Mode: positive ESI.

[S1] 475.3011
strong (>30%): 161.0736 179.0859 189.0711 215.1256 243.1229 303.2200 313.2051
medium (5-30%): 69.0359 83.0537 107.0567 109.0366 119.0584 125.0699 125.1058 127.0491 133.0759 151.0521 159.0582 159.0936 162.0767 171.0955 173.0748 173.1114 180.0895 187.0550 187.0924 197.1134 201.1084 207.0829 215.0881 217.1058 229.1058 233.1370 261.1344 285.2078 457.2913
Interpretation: By mass alone: 133.0759 C8H9N2+. No formula scored well. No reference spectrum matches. Elutes at 5.2 min.

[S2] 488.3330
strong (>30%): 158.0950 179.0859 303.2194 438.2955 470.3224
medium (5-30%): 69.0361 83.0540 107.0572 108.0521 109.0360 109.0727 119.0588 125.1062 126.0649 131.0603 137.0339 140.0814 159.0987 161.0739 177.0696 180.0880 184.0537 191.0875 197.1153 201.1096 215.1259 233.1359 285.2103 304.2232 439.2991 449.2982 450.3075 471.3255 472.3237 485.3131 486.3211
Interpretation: Precursor loses H2O to 470.3224. By mass alone: 140.0814 C6H10N3O+, 131.0603 C8H7N2+. No formula scored well. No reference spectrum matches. Elutes at 5.4 min.

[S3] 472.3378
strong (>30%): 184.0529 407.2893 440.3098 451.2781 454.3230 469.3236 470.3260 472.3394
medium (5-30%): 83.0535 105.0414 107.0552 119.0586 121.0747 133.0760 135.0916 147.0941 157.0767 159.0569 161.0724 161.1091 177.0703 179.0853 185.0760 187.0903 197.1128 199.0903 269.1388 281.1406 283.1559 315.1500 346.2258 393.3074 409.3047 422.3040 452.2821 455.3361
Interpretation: Precursor loses CH4O to 440.3098. By mass alone: 135.0916 C8H11N2+, 133.0760 C8H9N2+. No formula scored well. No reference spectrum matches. Elutes at 5.5 min.

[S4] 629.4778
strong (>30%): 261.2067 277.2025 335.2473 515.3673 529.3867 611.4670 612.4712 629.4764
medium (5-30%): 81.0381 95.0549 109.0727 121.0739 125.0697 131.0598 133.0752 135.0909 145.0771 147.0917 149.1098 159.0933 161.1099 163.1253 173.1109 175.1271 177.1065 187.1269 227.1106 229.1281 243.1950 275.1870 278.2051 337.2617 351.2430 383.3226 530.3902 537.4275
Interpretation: Precursor loses H2O to 611.4670. By mass alone: 147.0917 C9H11N2+, 135.0909 C8H11N2+, 133.0752 C8H9N2+, 131.0598 C8H7N2+. No formula scored well. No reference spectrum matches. Elutes at 5.8 min.

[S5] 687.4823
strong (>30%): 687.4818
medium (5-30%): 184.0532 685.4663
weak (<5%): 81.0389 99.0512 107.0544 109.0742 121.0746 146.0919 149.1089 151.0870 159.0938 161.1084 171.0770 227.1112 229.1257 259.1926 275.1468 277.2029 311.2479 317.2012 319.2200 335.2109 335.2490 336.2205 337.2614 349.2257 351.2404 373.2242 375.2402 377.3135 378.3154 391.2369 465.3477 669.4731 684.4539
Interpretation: By mass alone: 151.0870 C8H11N2O+, 146.0919 C5H12N3O2+. No formula scored well. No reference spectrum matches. Elutes at 5.9 min.

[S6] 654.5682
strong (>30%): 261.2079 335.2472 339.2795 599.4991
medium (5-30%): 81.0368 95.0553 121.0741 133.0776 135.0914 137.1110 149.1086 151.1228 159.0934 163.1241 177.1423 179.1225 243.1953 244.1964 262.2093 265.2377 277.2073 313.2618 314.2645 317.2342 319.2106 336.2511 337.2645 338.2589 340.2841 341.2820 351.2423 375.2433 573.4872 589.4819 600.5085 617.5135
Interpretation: By mass alone: 151.1228 C9H15N2+, 135.0914 C8H11N2+. No formula scored well. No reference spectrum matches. Elutes at 7.5 min.

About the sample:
Sample origin: Amanita protecta
MS platform: impact HD
Sample metadata: material: mushroom fruiting body tissue; setting: wild collected, mushroom festival, rural; extract: methanol
Title: Mount Pisgah Mushrooms 2019 Samples
Keywords: Mushrooms, Mount Pisgah
